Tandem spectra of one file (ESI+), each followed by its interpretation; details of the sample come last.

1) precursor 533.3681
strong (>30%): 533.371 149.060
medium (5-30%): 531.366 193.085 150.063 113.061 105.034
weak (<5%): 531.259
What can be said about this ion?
Tentative composition C26H54NaO9+. This ion alone may not settle the call. Estimated probability 0.55. Observed at 6.5 min.

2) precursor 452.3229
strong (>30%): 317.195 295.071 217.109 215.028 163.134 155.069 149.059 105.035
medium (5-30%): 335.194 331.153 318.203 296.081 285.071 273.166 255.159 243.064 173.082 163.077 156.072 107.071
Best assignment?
Composition C22H46NO8+; not identified further. This scan alone may not settle the call. Estimated probability 0.98. Observed at 6.6 min.

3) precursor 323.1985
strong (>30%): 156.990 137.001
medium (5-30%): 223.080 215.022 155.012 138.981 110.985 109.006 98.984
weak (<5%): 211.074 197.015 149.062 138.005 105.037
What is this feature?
Peaks explained: 149.062 C9H9O2+, 138.981 C2H4O5P+, 137.001 C3H6O4P+, 110.985 CH4O4P+, 109.006 C2H6O3P+, 98.984 H4O4P+. Likely formula C15H31O5P ([M+H]+, ion C15H32O5P+). Class: Organic phosphonic acids and derivatives. Estimated probability 0.71. Observed at 6.5 min.
Chance of each structure for C15H31O5P [M+H]+: butyl 3-dibutoxyphosphorylpropanoate, CCCCOC(=O)CCP(=O)(OCCCC)OCCCC: 0.35; butyl 2-dibutoxyphosphorylpropanoate, CCCCOC(=O)C(C)P(=O)(OCCCC)OCCCC: 0.07; something else: 0.58

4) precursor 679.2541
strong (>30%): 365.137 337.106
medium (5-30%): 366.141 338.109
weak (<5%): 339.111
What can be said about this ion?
Tentative composition C38H40NaO10+. This ion alone may not settle the call. Estimated probability 0.67. Observed at 6.5 min.

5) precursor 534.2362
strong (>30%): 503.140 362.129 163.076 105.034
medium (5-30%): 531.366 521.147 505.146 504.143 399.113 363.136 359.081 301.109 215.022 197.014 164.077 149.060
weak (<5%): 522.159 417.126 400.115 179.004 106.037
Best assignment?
Composition C27H36NO10+; not identified further. This scan alone may not settle the call. Observed at 6.5 min.

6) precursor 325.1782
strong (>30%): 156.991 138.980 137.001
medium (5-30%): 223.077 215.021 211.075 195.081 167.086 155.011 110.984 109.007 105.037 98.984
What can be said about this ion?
Fragment formulas: 156.991 C2H6O6P+, 137.001 C3H6O4P+. Likely formula C14H29O6P ([M+H]+, ion C14H30O6P+). Estimated probability 0.74. Observed at 6.5 min.
Chance of each structure for C14H29O6P [M+H]+: CCCCOC(=O)COP(=O)(OCCCC)OCCCC (in silico): 0.10; something else: 0.90

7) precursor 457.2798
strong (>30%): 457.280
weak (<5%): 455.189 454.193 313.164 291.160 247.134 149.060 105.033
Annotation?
Assigned ions: 313.164 C14H26NaO6+, 149.060 C9H9O2+. Composition C22H42NaO8+; not identified further. Observed at 6.6 min.

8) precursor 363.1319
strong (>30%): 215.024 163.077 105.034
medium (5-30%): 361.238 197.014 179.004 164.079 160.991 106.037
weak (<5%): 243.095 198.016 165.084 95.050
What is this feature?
Ranked ion formulas (unconfirmed): C14H24N2O7P+ (95% of fragment height). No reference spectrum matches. Observed at 6.6 min.

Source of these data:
Source: Homo sapiens
Instrument: maXis
Preparation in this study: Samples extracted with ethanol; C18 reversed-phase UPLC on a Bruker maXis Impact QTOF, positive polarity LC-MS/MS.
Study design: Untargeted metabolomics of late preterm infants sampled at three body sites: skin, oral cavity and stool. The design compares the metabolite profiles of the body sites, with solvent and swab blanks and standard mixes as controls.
Material: skin swab
Clinical group: healthy late preterm infant
Method: C18 RP-UPLC maXis Impact positive mode
